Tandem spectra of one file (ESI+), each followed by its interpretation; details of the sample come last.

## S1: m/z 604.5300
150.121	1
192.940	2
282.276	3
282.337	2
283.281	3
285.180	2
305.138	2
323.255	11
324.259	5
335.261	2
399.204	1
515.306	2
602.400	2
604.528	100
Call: The ion is C36H71NNaO4+. Another ion of the same compound would help confirm this. Elutes at 12.3 min.

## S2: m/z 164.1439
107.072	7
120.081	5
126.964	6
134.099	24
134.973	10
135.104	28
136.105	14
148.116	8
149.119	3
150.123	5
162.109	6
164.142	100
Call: The ion is C11H18N+. A better scan would help confirm this. Elutes at 12.3 min.

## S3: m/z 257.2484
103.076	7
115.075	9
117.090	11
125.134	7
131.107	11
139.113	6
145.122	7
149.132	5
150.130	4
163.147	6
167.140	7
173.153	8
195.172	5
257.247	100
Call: The ion is C16H33O2+. Elutes at 12.4 min.

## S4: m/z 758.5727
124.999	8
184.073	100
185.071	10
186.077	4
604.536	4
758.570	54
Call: Tentatively the lipid PC 34:2 (C42H80NO8P, [M+H]+). Elutes at 12.4 min.
Peak formulas, by exact mass: 124.999 = C2H6O4P+; 184.073 = C5H15NO4P+; 604.536 = C35H75NO4P+; 758.570 = C42H81NO8P+ (precursor)

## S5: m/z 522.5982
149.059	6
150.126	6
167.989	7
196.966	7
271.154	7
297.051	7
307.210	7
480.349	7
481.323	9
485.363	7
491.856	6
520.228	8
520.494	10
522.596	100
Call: Best ion formula, uncertain: C36H76N+. A better scan would help confirm this. Elutes at 12.4 min.

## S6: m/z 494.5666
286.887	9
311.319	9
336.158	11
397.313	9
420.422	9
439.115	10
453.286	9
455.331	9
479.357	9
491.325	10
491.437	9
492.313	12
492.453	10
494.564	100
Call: Best ion formula, uncertain: C34H72N+. A better scan would help confirm this. Elutes at 12.5 min.

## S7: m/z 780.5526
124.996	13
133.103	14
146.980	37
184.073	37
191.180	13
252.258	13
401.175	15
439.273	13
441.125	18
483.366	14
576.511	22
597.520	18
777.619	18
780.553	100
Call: Best ion formula, uncertain: C44H79NO8P+. A better scan would help confirm this. Elutes at 12.5 min.

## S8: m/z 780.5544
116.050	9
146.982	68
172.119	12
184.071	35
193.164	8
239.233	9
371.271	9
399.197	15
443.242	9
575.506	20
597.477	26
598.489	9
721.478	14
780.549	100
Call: Best ion formula, uncertain: C44H79NO8P+. Elutes at 12.5 min.
Peak formulas, by exact mass: 116.050 = C8H6N+; 184.071 = C5H15NO4P+; 575.506 = C37H67O4+; 721.478 = C41H70O8P+; 780.549 = C44H79NO8P+ (precursor)

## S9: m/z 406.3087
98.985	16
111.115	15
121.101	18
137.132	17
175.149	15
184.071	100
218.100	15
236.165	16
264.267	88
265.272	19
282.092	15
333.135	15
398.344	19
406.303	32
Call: Small ions: 111.115 C8H15+. Tentative formulas, best first: C21H45NO4P+ (56% of fragment height). Elutes at 12.6 min.

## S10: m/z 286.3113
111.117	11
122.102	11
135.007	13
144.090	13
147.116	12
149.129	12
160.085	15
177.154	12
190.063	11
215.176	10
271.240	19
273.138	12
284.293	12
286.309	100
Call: Best ion formula, uncertain: C18H40NO+. A better scan would help confirm this. Elutes at 12.8 min.

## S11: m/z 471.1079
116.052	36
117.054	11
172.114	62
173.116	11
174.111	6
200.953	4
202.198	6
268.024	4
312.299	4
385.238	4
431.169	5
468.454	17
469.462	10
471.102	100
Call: Tentative formulas, best first: C19H23N2O10S+ (61% of fragment height). Elutes at 12.9 min.

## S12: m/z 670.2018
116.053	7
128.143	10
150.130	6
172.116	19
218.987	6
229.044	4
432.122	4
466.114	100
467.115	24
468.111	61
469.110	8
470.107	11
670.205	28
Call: Small ions: 128.143 C8H18N+. Tentative formulas, best first: C26H40NO17S+ (96% of fragment height). Elutes at 13.1 min.

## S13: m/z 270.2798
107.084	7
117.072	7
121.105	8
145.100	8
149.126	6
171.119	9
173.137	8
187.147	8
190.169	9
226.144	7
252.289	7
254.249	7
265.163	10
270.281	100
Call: Best ion formula, uncertain: C17H36NO+. A better scan would help confirm this. Elutes at 13.1 min.

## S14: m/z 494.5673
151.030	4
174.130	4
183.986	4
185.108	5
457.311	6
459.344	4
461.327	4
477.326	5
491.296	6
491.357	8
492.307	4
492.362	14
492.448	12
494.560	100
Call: Best ion formula, uncertain: C34H72N+. A better scan would help confirm this. Elutes at 13.2 min.

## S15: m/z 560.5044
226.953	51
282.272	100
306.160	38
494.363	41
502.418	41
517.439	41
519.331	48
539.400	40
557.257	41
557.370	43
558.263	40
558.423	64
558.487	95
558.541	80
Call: The ion is C34H67NNaO3+. Another ion of the same compound would help confirm this. Elutes at 13.4 min.

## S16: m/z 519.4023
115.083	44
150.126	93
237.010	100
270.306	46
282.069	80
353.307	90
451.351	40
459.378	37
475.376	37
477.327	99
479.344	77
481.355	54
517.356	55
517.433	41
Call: Neutral losses: C2H4O2 to 459.378. Elutes at 13.6 min.

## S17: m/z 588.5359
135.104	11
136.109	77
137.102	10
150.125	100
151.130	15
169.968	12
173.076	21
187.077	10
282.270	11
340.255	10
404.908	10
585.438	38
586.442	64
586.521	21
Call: The ion is C36H71NNaO3+. Another ion of the same compound would help confirm this. Elutes at 13.8 min.

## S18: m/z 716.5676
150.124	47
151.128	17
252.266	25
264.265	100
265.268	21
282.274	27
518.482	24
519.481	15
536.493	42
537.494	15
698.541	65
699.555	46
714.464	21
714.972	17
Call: Best ion formula, uncertain: C40H78NO9+. Some main peaks are unassigned, so the spectrum may be mixed. Elutes at 13.9 min.

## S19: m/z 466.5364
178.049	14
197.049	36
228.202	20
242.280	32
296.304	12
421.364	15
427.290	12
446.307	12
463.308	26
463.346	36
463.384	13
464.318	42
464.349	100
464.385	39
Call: Best ion formula, uncertain: C32H68N+. A better scan would help confirm this. Elutes at 13.9 min.

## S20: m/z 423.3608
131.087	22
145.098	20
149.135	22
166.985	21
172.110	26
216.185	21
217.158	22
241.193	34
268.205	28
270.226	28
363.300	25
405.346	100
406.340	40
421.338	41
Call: Neutral losses: H2O to 405.346. Elutes at 13.9 min.

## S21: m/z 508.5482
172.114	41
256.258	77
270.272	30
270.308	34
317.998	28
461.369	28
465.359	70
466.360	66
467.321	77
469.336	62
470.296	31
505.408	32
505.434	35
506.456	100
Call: Best ion formula, uncertain: C34H70NO+. A better scan would help confirm this. Elutes at 13.9 min.

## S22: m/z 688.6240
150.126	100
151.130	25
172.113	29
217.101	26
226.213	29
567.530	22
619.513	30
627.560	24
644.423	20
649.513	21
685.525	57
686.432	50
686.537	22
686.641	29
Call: Best ion formula, uncertain: C42H83NNaO4+. Another ion of the same compound would help confirm this. Elutes at 14.0 min.

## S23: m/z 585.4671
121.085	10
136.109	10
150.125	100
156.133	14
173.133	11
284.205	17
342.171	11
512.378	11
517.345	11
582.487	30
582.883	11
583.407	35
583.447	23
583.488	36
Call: Small ions: 121.085 C5H13O3+. Elutes at 14.0 min.

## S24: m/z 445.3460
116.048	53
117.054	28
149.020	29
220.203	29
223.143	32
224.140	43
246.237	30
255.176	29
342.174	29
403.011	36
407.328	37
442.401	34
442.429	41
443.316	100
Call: Small ions: 117.054 C5H9O3+. Elutes at 14.1 min.

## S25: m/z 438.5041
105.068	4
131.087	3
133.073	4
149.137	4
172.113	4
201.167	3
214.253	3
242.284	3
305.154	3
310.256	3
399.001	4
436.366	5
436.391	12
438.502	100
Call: Best ion formula, uncertain: C30H64N+. A better scan would help confirm this. Elutes at 14.4 min.

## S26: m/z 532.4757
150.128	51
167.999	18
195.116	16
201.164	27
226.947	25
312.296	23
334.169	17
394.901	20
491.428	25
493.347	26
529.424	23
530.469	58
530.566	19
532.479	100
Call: Unassigned. Elutes at 14.4 min.

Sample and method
Source given for the study: mixed oral bacterial isolates
Instrument: maXis
Preparation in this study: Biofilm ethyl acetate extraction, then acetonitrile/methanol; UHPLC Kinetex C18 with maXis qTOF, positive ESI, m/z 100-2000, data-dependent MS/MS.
Run details: material: biofilm extract
Data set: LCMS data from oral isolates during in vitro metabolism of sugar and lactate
